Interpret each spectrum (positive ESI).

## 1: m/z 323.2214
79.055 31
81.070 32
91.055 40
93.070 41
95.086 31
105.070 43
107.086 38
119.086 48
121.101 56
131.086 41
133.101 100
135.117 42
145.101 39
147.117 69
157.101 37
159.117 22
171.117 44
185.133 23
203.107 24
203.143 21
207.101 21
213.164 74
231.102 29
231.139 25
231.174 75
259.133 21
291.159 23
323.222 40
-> A weak lead: MG 16:4, C19H30O4, [M+H]+. Confidence 0.51. Retention 9.2 min.
Annotated peaks: 79.055: C6H7+; 81.070: C6H9+; 91.055: C7H7+; 93.070: C7H9+; 95.086: C7H11+; 105.070: C8H9+; 107.086: C8H11+; 119.086: C9H11+; 121.101: C9H13+; 131.086: C10H11+; 133.101: C10H13+; 135.117: C10H15+; 145.101: C11H13+; 147.117: C11H15+; 157.101: C12H13+; 159.117: C12H15+; 171.117: C13H15+; 203.143: C14H19O+; 207.101: C12H15O3+; 213.164: C16H21+; 231.174: C16H23O+ loss of C3H8O3; 323.222: C19H31O4+ precursor

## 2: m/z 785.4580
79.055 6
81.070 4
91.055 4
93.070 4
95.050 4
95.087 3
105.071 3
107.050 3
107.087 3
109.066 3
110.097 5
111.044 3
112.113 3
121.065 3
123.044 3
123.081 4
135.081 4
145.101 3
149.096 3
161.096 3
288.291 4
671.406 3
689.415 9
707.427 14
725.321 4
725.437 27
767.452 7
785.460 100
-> Losses from the precursor: H2O to 767.452. By mass alone: 149.096 C10H13O+, 145.101 C11H13+, 135.081 C9H11O+, 123.081 C8H11O+, 123.044 C7H7O2+, 121.065 C8H9O+, 112.113 C7H14N+, 111.044 C6H7O2+, 110.097 C7H12N+, 109.066 C7H9O+, 107.050 C7H7O+, 93.070 C7H9+, 81.070 C6H9+. No confident formula. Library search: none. Retention 9.1 min.

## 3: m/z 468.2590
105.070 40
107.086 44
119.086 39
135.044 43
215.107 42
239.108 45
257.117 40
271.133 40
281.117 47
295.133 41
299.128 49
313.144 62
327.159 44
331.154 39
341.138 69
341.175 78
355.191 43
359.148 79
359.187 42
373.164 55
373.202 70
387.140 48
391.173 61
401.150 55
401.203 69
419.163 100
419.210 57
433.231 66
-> Ion C24H38NO8+, likely [M+NH4]+ of C24H34O8; structure open. Retention 9.1 min.

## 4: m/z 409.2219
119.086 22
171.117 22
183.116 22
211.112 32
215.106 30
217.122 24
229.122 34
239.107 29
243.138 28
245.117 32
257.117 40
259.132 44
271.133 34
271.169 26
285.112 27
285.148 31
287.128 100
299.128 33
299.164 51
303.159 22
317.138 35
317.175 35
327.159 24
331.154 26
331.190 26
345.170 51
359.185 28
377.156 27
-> Ion C22H33O7+, likely [M+H]+ of C22H32O7; structure open. Retention 9.2 min.

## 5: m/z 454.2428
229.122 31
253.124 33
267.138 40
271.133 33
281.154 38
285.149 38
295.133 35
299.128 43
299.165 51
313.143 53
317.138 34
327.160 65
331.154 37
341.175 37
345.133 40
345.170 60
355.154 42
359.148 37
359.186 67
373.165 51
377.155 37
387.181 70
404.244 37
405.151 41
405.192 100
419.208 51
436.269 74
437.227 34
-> The ion is C23H36NO8+. Retention 9.1 min.

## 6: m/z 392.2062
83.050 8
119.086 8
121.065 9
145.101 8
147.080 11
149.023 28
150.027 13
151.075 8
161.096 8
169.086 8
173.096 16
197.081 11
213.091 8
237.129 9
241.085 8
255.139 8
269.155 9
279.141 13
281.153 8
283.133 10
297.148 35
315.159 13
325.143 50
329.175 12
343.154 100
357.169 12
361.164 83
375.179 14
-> Ion C21H30NO6+, likely [M+NH4]+ of C21H26O6; structure open. Retention 9.2 min.

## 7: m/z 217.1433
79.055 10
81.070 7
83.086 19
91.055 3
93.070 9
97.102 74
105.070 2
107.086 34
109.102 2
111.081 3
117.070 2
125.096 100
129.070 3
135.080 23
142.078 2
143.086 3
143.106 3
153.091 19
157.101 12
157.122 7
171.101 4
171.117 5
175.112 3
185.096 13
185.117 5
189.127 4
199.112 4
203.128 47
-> Likely Dimethyl azelate, COC(=O)CCCCCCCC(=O)OC (C11H20O4, [M+H]+). Confidence 0.70. Retention 9.2 min.
Candidates for C11H20O4 [M+H]+, with the chance of each: 70% Dimethyl azelate, COC(=O)CCCCCCCC(=O)OC; 4% 10-Methoxy-10-oxodecanoic acid, COC(=O)CCCCCCCCC(=O)O; 26% other
Annotated peaks: 79.055: C6H7+; 81.070: C6H9+; 83.086: C6H11+; 93.070: C7H9+; 97.102: C7H13+; 107.086: C8H11+; 125.096: C8H13O+ loss of C3H8O3; 135.080: C9H11O+ loss of C2H10O3; 153.091: C9H13O2+ loss of C2H8O2; 157.122: C9H17O2+ loss of C2H4O2; 171.101: C9H15O3+ loss of C2H6O; 203.128: C10H19O4+ loss of CH2

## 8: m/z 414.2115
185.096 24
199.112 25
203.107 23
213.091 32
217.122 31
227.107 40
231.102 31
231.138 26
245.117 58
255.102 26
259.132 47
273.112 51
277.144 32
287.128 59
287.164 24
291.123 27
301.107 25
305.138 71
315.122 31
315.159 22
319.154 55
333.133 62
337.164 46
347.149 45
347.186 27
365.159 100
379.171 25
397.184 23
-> Ion C20H32NO8+, likely [M+NH4]+ of C20H28O8; structure open. Retention 9.1 min.

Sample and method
Source given for the study: environmental samples
Instrument: Q Exactive
Study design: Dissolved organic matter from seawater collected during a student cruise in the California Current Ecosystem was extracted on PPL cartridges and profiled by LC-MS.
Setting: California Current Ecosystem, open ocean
Material: seawater dissolved organic matter
Extract: solid-phase extraction, PPL cartridge
Dataset: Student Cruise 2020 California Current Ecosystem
Keywords: DOM, Ocean, CCE
MassIVE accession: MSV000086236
